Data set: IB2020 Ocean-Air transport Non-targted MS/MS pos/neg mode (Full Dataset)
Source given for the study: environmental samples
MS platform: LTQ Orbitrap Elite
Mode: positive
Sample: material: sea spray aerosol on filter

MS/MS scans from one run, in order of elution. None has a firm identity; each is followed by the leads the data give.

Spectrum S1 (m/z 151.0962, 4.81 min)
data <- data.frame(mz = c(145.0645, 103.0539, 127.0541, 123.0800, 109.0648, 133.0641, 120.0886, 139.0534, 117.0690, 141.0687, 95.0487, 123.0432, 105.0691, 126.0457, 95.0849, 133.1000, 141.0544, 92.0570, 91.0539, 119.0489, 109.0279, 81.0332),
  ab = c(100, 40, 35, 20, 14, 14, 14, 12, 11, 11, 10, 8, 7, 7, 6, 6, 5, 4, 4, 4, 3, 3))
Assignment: The ion is C6H15O4+. This scan alone may not settle the call.

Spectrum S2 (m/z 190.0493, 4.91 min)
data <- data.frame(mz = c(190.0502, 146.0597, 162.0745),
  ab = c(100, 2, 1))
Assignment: Ion C10H8NO3+, likely [M+H]+ of C10H7NO3; structure open. This scan alone may not settle the call.
Candidates for C10H7NO3 [M+H]+, with the chance of each: Kynurenic acid, O=C(O)c1cc(=O)c2ccccc2[nH]1 0.10 | O=C(O)c1ccc(O)c2ncccc12 0.04 | something else 0.86
Annotated peaks: 146.0597: C9H8NO+ (loss of CO2) | 190.0502: C10H8NO3+ (precursor)

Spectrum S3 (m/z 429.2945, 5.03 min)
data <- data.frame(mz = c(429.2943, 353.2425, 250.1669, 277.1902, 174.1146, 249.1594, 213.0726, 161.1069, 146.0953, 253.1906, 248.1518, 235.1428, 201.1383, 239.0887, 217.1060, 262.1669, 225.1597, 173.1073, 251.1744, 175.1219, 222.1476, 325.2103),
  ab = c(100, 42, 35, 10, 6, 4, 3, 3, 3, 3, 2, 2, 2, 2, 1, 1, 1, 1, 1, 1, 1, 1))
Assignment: Tentative composition C22H41N2O6+.
Annotated peaks: 146.0953: C10H12N+ | 161.1069: C10H13N2+ | 174.1146: C11H14N2+• | 250.1669: C14H22N2O2+• | 253.1906: C14H25N2O2+ (loss of C8H16O4) | 353.2425: C19H33N2O4+ (loss of C3H8O2) | 429.2943: C22H41N2O6+ (precursor)

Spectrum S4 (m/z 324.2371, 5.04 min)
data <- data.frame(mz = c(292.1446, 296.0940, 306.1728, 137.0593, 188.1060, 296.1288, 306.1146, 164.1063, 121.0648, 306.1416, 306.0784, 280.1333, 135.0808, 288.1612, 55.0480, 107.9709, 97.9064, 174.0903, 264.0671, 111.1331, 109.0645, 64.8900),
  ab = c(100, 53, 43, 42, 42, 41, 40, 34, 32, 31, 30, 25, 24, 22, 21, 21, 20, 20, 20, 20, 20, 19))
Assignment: Tentative composition C15H34NO6+. This ion alone may not settle the call.

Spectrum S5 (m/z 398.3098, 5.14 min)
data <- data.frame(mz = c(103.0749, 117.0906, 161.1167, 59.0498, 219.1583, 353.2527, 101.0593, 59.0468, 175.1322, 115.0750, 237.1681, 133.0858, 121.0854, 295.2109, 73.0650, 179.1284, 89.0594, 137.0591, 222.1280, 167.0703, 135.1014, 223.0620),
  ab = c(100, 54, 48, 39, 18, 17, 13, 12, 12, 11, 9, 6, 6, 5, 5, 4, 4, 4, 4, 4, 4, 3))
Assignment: Ion C19H44NO7+, likely [M+NH4]+ of C19H40O7; structure open. Class: Organooxygen compounds.
Annotated peaks: 59.0498: C3H7O+ | 73.0650: C4H9O+ | 101.0593: C5H9O2+ | 103.0749: C5H11O2+ | 115.0750: C6H11O2+ | 117.0906: C6H13O2+ | 121.0854: C5H13O3+ | 133.0858: C6H13O3+ | 161.1167: C8H17O3+ | 175.1322: C9H19O3+ | 237.1681: C11H25O5+ (loss of C8H19NO2) | 295.2109: C14H31O6+ (loss of C5H13NO) | 353.2527: C17H37O7+ (loss of C2H7N)

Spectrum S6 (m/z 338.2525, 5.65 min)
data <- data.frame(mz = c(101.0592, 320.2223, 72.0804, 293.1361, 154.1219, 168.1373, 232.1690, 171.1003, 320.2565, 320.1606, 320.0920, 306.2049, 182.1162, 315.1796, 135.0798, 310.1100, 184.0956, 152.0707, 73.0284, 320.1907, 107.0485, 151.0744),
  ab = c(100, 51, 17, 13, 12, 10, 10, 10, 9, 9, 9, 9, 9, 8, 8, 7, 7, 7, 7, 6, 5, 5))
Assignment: Tentative composition C16H36NO6+. This ion alone may not settle the call.
Annotated peaks: 72.0804: C4H10N+ | 73.0284: C3H5O2+ | 101.0592: C5H9O2+ | 107.0485: C7H7O+ | 135.0798: C9H11O+ | 151.0744: C9H11O2+ (loss of C7H25NO4) | 152.0707: C8H10NO2+ (loss of C8H26O4) | 154.1219: C9H16NO+ (loss of C7H20O5) | 168.1373: C10H18NO+ (loss of C6H18O5) | 171.1003: C9H15O3+ (loss of C7H21NO3) | 182.1162: C10H16NO2+ (loss of C6H20O4) | 184.0956: C9H14NO3+ (loss of C7H22O3)

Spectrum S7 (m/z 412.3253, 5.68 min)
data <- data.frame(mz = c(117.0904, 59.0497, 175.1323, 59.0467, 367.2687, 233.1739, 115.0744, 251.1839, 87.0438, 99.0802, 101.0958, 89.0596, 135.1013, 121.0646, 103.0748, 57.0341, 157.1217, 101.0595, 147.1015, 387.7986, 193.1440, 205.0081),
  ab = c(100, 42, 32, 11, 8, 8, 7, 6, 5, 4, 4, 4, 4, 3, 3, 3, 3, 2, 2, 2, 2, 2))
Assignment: Ion C20H46NO7+, likely [M+NH4]+ of C20H42O7; structure open.
Candidates for C20H42O7 [M+NH4]+, with the chance of each: CCOC(C)COC(C)COC(C)COC(C)COC(C)COC(C)CO 0.34 | CCOCC(C)OCC(C)OCC(C)OCC(C)OCC(C)OCC(C)O 0.25 | something else 0.41
Annotated peaks: 59.0497: C3H7O+ | 87.0438: C4H7O2+ | 99.0802: C6H11O+ | 115.0744: C6H11O2+ | 117.0904: C6H13O2+ | 175.1323: C9H19O3+ | 251.1839: C12H27O5+ (loss of C8H19NO2) | 367.2687: C18H39O7+ (loss of C2H7N)

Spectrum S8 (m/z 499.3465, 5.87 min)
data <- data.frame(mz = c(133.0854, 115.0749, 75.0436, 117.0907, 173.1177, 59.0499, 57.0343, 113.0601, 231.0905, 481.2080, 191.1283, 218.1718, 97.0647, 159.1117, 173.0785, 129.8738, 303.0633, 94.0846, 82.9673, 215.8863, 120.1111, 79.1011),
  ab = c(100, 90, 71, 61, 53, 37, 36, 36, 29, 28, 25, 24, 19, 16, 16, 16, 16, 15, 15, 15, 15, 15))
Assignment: Tentative composition C24H51O10+. This scan alone may not settle the call.
Annotated peaks: 59.0499: C3H7O+ | 75.0436: C3H7O2+ | 97.0647: C6H9O+ | 113.0601: C6H9O2+ | 115.0749: C6H11O2+ | 117.0907: C6H13O2+ | 133.0854: C6H13O3+

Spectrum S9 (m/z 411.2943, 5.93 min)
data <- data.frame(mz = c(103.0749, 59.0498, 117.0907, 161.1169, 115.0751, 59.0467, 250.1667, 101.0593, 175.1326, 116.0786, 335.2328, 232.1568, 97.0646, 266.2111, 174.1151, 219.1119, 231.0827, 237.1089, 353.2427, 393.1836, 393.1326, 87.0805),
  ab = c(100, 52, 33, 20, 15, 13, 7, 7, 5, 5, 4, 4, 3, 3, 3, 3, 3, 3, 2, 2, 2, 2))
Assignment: Ion C20H43O8+, likely [M+H]+ of C20H42O8; structure open.
Annotated peaks: 59.0498: C3H7O+ | 101.0593: C5H9O2+ | 103.0749: C5H11O2+ | 115.0751: C6H11O2+ | 117.0907: C6H13O2+ | 161.1169: C8H17O3+ | 175.1326: C9H19O3+

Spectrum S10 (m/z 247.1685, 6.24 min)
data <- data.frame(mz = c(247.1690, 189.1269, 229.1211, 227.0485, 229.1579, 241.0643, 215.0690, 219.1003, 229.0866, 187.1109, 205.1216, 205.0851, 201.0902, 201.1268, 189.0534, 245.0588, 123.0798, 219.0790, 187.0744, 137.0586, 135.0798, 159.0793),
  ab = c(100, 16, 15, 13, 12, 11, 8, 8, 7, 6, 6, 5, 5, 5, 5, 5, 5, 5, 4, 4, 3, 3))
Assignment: The ion is C16H23O2+. This scan alone may not settle the call.

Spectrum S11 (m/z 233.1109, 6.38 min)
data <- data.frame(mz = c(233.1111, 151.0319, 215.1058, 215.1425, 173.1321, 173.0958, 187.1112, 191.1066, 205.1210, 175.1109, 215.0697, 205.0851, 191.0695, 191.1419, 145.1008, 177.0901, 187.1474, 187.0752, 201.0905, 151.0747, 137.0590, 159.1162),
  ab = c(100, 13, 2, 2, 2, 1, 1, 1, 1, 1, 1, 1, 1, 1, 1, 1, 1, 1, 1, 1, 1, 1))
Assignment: Low-mass fragments fit 173.1321 C13H17+, 145.1008 C11H13+. No formula scored well. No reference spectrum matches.

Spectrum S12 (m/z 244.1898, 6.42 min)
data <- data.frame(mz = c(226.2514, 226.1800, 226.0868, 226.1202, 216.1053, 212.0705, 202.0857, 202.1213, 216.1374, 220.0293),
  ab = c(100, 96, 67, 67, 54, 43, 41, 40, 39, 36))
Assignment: The ion is C13H26NO3+. This scan alone may not settle the call.

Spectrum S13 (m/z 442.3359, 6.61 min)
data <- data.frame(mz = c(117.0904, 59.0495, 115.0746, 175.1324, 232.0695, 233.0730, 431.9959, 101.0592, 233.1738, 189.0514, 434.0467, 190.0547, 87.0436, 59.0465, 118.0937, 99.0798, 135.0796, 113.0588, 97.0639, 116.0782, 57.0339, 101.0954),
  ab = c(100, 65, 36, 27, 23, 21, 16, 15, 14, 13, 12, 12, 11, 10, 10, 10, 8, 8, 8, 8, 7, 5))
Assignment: Tentatively PPG (7), CC(O)COC(C)COC(C)COC(C)COC(C)COC(C)COC(C)CO or a related isomer (C21H44O8, [M+NH4]+).
Candidates for C21H44O8 [M+NH4]+, with the chance of each: PPG (7), CC(O)COC(C)COC(C)COC(C)COC(C)COC(C)COC(C)CO 0.36 | something else 0.64
Annotated peaks: 57.0339: C3H5O+ | 59.0495: C3H7O+ | 87.0436: C4H7O2+ | 97.0639: C6H9O+ | 99.0798: C6H11O+ | 101.0592: C5H9O2+ | 101.0954: C6H13O+ | 113.0588: C6H9O2+ | 115.0746: C6H11O2+ | 117.0904: C6H13O2+ | 135.0796: C9H11O+ | 175.1324: C9H19O3+ | 233.1738: C12H25O4+

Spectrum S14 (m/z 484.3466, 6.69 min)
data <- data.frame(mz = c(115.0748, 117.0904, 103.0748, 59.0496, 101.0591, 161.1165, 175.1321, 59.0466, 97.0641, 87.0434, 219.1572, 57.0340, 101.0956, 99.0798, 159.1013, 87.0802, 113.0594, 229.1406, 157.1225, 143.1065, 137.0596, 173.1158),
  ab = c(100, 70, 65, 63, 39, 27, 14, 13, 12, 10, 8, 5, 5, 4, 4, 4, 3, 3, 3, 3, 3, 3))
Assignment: Ion C23H50NO9+, likely [M+NH4]+ of C23H46O9; structure open.
Annotated peaks: 57.0340: C3H5O+ | 59.0496: C3H7O+ | 87.0434: C4H7O2+ | 97.0641: C6H9O+ | 99.0798: C6H11O+ | 101.0591: C5H9O2+ | 101.0956: C6H13O+ | 103.0748: C5H11O2+ | 115.0748: C6H11O2+ | 117.0904: C6H13O2+ | 159.1013: C8H15O3+ | 161.1165: C8H17O3+ | 175.1321: C9H19O3+

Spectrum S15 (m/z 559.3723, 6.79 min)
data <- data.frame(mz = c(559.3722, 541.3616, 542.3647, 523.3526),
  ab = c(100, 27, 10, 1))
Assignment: Tentative composition C32H51N2O6+.
Candidates for C32H50N2O6 [M+H]+, with the chance of each: CC1CC(C)CC(C)C(O)C(C#N)=CC=CCC(C2CCCC2C(=O)N2CCOCC2)OC(=O)CC(O)C(C)C1 0.12 | CC1(C)CC(C(CC(=O)O)NC(=O)CON=C2C=C3CCC4C(CCC5(C)C4CCC5(C)O)C3(C)CC2)CCO1 0.04 | something else 0.84
Annotated peaks: 523.3526: C32H47N2O4+ (loss of 2 H2O) | 541.3616: C32H49N2O5+ (loss of H2O) | 559.3722: C32H51N2O6+ (precursor)
